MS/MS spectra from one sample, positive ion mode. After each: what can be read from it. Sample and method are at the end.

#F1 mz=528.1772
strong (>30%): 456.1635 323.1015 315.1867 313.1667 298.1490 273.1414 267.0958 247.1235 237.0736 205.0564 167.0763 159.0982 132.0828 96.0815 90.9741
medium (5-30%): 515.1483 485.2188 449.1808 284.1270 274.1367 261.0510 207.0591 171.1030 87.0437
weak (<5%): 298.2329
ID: By mass alone: 96.0815 C6H10N+, 87.0437 C4H7O2+. It comes off at 7.3 min.

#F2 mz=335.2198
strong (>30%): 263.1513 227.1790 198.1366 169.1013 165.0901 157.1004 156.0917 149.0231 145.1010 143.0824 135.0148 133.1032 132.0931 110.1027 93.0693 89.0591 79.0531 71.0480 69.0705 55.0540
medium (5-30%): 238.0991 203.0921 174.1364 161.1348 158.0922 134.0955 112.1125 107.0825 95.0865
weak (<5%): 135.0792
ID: Fragments: 227.1790 C17H23+, 93.0693 C7H9+, 69.0705 C5H9+. Best ion formula, uncertain: C20H31O4+. It comes off at 7.2 min.

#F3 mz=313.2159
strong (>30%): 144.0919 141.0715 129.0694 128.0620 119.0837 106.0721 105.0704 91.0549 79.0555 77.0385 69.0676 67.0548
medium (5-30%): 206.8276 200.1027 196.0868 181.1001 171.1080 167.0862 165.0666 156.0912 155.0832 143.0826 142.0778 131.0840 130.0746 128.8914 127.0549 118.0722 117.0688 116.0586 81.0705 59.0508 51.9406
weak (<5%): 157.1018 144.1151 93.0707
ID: C21H29O2+; most likely C21H28O2 as [M+H]+. No structure assigned. It comes off at 7.3 min.

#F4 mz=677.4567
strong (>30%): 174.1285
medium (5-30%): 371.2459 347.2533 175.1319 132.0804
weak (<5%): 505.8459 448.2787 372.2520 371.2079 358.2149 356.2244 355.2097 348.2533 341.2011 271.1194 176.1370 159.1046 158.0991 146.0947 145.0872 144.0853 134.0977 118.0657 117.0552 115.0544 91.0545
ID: By mass alone: 174.1285 C12H16N+, 132.0804 C9H10N+. It comes off at 7.2 min.

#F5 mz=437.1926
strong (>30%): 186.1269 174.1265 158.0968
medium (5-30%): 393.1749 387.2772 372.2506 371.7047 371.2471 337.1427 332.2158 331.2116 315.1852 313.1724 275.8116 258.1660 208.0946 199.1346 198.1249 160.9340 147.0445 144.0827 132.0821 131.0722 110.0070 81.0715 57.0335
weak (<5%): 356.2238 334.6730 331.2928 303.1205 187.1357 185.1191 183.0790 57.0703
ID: Best ion formula, uncertain: C24H30NaO6+. A better scan would help confirm this. Some main peaks are unassigned, so the spectrum may be mixed. It comes off at 7.3 min.

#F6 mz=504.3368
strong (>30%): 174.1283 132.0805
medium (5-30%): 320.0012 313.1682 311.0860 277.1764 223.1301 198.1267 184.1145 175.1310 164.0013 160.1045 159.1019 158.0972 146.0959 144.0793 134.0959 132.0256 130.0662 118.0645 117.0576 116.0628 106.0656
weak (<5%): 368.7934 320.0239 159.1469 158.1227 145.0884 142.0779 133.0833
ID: By mass alone: 174.1283 C12H16N+, 159.1019 C8H15O3+, 132.0805 C9H10N+. It comes off at 7.2 min.

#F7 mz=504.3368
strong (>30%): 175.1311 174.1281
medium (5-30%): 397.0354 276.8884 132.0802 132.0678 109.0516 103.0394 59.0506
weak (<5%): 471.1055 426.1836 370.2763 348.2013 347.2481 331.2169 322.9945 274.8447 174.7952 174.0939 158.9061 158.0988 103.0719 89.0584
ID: By mass alone: 174.1281 C12H16N+, 103.0394 C4H7O3+. It comes off at 7.3 min.

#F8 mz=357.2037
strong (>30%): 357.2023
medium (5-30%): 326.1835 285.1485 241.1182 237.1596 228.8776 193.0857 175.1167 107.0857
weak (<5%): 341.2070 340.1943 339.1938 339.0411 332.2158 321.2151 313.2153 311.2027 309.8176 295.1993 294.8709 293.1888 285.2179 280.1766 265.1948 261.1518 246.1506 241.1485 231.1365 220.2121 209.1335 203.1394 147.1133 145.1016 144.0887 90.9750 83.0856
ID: Best ion formula, uncertain: C20H30NaO4+. A better scan would help confirm this. It comes off at 7.3 min.

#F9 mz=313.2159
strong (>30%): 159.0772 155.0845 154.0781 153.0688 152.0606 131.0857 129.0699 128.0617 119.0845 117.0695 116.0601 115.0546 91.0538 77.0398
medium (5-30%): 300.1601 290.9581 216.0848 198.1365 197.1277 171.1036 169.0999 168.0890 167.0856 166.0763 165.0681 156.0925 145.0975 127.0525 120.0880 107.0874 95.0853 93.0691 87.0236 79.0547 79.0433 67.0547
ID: C21H29O2+; most likely C21H28O2 as [M+H]+. No structure assigned. It comes off at 7.3 min.

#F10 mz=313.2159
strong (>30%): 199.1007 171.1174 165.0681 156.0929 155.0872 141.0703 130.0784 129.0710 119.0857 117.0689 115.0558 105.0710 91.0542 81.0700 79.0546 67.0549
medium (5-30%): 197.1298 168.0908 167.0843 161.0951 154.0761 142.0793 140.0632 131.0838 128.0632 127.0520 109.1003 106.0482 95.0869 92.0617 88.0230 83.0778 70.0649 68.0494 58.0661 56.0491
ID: By mass alone: 119.0857 C9H11+, 81.0700 C6H9+, 79.0546 C6H7+. It comes off at 7.3 min.

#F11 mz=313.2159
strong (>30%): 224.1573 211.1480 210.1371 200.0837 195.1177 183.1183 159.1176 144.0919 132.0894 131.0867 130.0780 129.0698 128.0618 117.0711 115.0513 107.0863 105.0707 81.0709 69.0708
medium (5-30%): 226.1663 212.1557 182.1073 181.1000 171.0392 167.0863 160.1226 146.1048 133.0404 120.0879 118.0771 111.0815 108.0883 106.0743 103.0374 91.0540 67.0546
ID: By mass alone: 159.1176 C12H15+, 129.0698 C10H9+, 105.0707 C8H9+. It comes off at 7.3 min.

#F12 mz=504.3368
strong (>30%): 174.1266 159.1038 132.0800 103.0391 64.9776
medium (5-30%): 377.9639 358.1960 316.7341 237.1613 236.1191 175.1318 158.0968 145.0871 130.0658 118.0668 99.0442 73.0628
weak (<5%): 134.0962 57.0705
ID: By mass alone: 158.0968 C11H12N+, 103.0391 C4H7O3+, 99.0442 C5H7O2+. It comes off at 7.3 min.

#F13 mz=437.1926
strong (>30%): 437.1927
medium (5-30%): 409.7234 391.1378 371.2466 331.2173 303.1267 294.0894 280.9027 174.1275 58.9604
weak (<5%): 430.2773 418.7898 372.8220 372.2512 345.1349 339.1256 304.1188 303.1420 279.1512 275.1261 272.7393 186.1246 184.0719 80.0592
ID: Best ion formula, uncertain: C24H30NaO6+. A better scan would help confirm this. It comes off at 7.3 min.

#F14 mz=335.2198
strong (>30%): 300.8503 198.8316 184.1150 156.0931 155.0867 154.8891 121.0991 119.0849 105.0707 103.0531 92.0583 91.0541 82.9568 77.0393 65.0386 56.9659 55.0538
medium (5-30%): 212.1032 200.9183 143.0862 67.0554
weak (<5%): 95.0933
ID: Ion formula C20H31O4+; adduct and structure open. A better scan would help confirm this. It comes off at 7.2 min.

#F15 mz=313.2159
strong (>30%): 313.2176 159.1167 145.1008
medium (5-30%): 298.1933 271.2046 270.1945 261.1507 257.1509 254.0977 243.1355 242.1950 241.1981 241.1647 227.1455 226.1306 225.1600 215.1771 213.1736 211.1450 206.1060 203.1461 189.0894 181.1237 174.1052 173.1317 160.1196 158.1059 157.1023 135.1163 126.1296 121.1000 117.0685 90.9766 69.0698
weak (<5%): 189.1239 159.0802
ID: Best ion formula, uncertain: C21H29O2+. It comes off at 7.3 min.

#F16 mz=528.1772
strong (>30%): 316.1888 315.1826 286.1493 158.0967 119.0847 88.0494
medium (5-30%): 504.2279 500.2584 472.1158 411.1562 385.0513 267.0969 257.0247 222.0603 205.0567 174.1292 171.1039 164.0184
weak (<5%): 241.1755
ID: Precursor loses C4H8 to 472.1158. By mass alone: 158.0967 C11H12N+. It comes off at 7.3 min.

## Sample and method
Sample origin: Tolypocladium inflatum
Instrument: 6545 Q-TOF LC/MS
Study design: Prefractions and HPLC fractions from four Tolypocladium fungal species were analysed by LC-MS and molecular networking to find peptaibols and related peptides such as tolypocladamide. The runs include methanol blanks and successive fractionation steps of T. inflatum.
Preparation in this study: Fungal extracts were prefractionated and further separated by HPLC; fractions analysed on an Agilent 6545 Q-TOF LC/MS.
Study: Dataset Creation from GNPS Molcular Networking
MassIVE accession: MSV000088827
